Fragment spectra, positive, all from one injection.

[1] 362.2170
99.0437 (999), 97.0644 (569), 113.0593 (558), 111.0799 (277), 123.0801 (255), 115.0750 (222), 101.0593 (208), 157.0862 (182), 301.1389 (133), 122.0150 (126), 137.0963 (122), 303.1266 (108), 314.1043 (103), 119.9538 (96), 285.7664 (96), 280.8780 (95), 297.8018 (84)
Ion C17H32NO7+, likely [M+NH4]+ of C17H28O7; structure open. Confidence 0.77. RT 2.6 min.
Peak assignments: 97.0644: C6H9O+; 99.0437: C5H7O2+; 101.0593: C5H9O2+; 111.0799: C7H11O+; 113.0593: C6H9O2+; 115.0750: C6H11O2+; 123.0801: C8H11O+; 137.0963: C9H13O+; 157.0862: C8H13O3+

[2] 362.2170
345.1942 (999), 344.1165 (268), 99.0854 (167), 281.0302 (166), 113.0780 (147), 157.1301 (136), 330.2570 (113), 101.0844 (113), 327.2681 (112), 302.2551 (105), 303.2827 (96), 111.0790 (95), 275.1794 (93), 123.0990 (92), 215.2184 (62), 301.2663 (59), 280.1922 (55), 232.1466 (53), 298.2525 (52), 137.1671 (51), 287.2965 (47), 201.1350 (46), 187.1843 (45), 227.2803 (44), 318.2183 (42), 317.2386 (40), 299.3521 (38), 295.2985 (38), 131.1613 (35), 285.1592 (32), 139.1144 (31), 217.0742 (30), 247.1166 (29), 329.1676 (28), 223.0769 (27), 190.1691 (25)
Ion formula C17H32NO7+; adduct and structure open. This scan alone may not settle the call. RT 2.6 min.

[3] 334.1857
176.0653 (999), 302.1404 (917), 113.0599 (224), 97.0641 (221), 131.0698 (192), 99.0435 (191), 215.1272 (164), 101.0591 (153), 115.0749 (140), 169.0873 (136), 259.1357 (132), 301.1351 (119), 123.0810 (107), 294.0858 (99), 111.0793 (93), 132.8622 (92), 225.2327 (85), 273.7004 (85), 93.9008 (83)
Small ions: 131.0698 C6H11O3+, 115.0749 C6H11O2+, 113.0599 C6H9O2+. RT 2.6 min.

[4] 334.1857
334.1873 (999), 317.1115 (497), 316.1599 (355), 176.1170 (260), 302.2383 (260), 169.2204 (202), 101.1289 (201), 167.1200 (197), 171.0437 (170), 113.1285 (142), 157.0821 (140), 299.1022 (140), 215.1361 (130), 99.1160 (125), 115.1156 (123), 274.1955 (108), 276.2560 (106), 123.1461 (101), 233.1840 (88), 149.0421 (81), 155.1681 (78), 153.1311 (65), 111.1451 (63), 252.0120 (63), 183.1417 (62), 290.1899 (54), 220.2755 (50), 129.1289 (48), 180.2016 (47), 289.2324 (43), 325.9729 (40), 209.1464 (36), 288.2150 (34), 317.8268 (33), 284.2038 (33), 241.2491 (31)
Ion formula probably C15H28NO7+. This scan alone may not settle the call. RT 2.6 min.

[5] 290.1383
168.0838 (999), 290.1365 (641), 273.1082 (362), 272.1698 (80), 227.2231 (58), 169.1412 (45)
Ion formula probably C16H20NO4+. This scan alone may not settle the call. RT 2.7 min.

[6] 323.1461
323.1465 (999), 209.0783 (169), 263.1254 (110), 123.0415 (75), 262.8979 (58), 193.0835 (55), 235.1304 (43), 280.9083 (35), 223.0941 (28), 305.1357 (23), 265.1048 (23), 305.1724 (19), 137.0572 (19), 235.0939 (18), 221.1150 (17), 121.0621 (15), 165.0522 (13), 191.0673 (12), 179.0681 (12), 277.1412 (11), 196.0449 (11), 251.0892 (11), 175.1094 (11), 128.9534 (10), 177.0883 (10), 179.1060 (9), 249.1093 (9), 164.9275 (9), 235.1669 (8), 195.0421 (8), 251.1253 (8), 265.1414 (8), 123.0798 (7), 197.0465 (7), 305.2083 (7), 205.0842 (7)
Ion C15H24NaO6+, likely [M+Na]+ of C15H24O6; structure open. Confidence 0.75. RT 2.7 min.
Peak assignments: 121.0621: C6H10NaO+; 123.0415: C5H8NaO2+; 123.0798: C8H11O+; 137.0572: C6H10NaO2+; 165.0522: C7H10NaO3+; 175.1094: C10H16NaO+; 177.0883: C9H14NaO2+; 179.0681: C8H12NaO3+; 179.1060: C11H15O2+; 191.0673: C9H12NaO3+; 193.0835: C9H14NaO3+; 209.0783: C9H14NaO4+; 221.1150: C11H18NaO3+; 223.0941: C10H16NaO4+; 235.0939: C11H16NaO4+ (loss of C4H8O2); 235.1304: C12H20NaO3+ (loss of C3H4O3); 235.1669: C13H24NaO2+ (loss of C2O4); 249.1093: C12H18NaO4+ (loss of C3H6O2); 251.0892: C11H16NaO5+ (loss of C4H8O); 251.1253: C12H20NaO4+ (loss of C3H4O2); 263.1254: C13H20NaO4+ (loss of C2H4O2); 265.1048: C12H18NaO5+ (loss of C3H6O); 265.1414: C13H22NaO4+ (loss of C2H2O2); 277.1412: C14H22NaO4+ (loss of CH2O2); 305.1357: C15H22NaO5+ (loss of H2O); 323.1465: precursor

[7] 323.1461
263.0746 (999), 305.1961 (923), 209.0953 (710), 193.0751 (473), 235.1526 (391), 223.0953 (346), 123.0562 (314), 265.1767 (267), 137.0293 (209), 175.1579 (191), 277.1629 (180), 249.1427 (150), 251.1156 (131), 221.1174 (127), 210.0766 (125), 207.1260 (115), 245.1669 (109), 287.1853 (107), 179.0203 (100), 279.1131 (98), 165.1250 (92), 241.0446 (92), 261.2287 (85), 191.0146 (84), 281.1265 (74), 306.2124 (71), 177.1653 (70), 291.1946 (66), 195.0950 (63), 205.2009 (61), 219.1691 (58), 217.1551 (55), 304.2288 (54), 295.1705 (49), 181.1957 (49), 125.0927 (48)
Ion formula probably C15H24NaO6+. This scan alone may not settle the call. RT 2.7 min.

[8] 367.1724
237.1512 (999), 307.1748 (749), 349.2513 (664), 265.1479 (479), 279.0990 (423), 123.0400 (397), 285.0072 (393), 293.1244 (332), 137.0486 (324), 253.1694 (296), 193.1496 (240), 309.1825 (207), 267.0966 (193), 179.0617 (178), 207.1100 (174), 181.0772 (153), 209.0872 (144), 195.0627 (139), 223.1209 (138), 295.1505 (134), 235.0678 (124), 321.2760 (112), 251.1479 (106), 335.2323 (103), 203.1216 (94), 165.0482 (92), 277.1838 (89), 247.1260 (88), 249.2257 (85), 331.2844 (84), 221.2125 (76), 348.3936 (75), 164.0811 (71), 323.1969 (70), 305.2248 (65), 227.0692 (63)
Ion formula probably C17H28NaO7+. This scan alone may not settle the call. Some main peaks are unassigned, so the spectrum may be mixed. RT 2.7 min.

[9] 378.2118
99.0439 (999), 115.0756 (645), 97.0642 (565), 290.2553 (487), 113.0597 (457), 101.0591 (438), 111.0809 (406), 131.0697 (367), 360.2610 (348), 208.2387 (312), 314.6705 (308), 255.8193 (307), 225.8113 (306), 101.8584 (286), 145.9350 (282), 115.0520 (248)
Small ions: 131.0697 C6H11O3+, 115.0756 C6H11O2+, 113.0597 C6H9O2+, 111.0809 C7H11O+, 99.0439 C5H7O2+. Formula candidates: C17H32NO8+ 0.40. RT 2.8 min.

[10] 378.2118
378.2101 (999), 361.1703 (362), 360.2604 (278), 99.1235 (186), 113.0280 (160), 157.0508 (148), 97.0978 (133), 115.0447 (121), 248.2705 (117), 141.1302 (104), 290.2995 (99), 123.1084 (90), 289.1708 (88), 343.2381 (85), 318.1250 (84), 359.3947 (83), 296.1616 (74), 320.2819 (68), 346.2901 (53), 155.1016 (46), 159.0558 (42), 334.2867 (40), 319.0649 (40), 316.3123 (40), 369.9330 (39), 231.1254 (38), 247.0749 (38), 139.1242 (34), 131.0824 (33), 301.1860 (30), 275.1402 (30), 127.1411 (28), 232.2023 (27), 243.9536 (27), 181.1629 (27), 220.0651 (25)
Small ions: 157.0508 C8H5N4+. RT 2.8 min.

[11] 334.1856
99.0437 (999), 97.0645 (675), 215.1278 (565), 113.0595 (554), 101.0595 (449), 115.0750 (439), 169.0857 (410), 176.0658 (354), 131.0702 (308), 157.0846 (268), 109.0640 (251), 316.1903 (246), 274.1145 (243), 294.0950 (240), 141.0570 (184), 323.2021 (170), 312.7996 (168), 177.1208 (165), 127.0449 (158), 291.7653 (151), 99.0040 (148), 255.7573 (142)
Ion C15H28NO7+, likely [M+NH4]+ of C15H24O7; structure open. This scan alone may not settle the call. Confidence 0.72. RT 2.8 min.
Peak assignments: 97.0645: C6H9O+; 99.0437: C5H7O2+; 101.0595: C5H9O2+; 109.0640: C7H9O+; 113.0595: C6H9O2+; 115.0750: C6H11O2+; 131.0702: C6H11O3+; 169.0857: C9H13O3+; 215.1278: C11H19O4+

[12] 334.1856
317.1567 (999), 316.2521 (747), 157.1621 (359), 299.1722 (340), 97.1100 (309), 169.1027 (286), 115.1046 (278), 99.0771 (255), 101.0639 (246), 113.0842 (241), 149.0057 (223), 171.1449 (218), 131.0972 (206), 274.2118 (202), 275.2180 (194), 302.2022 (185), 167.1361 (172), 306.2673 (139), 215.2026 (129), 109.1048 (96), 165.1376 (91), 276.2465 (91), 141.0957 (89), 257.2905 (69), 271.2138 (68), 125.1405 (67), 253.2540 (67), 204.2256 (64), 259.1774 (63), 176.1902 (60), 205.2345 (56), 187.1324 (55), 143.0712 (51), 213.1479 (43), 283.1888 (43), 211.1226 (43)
Ion formula probably C15H28NO7+. This scan alone may not settle the call. RT 2.8 min.

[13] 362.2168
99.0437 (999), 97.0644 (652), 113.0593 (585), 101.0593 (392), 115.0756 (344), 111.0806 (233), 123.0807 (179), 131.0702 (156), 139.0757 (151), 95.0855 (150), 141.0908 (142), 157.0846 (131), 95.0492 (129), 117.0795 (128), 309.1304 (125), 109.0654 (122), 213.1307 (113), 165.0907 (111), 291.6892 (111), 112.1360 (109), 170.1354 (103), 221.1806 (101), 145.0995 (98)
Ion C17H32NO7+, likely [M+NH4]+ of C17H28O7; structure open. Confidence 0.77. RT 2.8 min.
Peak assignments: 95.0492: C6H7O+; 95.0855: C7H11+; 97.0644: C6H9O+; 99.0437: C5H7O2+; 101.0593: C5H9O2+; 109.0654: C7H9O+; 111.0806: C7H11O+; 113.0593: C6H9O2+; 115.0756: C6H11O2+; 123.0807: C8H11O+; 131.0702: C6H11O3+; 139.0757: C8H11O2+; 141.0908: C8H13O2+; 157.0846: C8H13O3+; 165.0907: C10H13O2+

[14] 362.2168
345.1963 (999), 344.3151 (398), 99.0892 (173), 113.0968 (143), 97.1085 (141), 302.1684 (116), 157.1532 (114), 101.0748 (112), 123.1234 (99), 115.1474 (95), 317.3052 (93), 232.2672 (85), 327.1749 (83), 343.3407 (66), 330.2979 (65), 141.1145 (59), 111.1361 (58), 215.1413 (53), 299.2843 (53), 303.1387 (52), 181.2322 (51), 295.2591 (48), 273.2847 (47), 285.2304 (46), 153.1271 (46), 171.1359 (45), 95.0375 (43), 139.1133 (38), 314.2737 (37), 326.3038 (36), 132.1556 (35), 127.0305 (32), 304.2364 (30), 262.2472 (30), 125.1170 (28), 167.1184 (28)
Ion formula C17H32NO7+; adduct and structure open. This scan alone may not settle the call. RT 2.8 min.

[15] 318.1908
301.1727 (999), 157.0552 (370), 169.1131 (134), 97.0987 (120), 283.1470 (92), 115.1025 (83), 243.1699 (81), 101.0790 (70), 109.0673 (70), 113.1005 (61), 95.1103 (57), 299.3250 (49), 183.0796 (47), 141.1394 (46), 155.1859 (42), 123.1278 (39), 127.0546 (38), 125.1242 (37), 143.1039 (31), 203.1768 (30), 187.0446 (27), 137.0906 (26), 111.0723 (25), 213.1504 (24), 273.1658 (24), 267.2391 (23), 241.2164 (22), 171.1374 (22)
Ion formula C15H28NO6+; adduct and structure open. This scan alone may not settle the call. Some main peaks are unassigned, so the spectrum may be mixed. RT 2.9 min.

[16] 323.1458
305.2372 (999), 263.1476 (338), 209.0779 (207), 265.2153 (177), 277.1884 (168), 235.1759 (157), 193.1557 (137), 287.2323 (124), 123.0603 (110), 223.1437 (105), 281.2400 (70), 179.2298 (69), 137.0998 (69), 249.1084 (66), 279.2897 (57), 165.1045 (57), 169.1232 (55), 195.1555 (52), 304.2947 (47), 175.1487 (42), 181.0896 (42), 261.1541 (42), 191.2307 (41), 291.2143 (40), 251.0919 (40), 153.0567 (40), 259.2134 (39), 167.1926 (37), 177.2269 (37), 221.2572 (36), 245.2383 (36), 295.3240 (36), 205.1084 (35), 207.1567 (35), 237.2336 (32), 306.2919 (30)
Ion formula probably C15H24NaO6+. This scan alone may not settle the call. Some main peaks are unassigned, so the spectrum may be mixed. RT 2.9 min.

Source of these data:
Acquired on: LTQ Velos ETD
Study design: Plasma lipidomics (LC-MS/MS) of people in a rare undiagnosed disease network, their relatives and a reference population without known metabolic disease. The design supports comparing patient and family samples against reference individuals, with blanks and NIST plasma QCs monitoring data quality.
Method: LC-MS/MS lipidomics positive mode
Run type: pooled QC
Dataset: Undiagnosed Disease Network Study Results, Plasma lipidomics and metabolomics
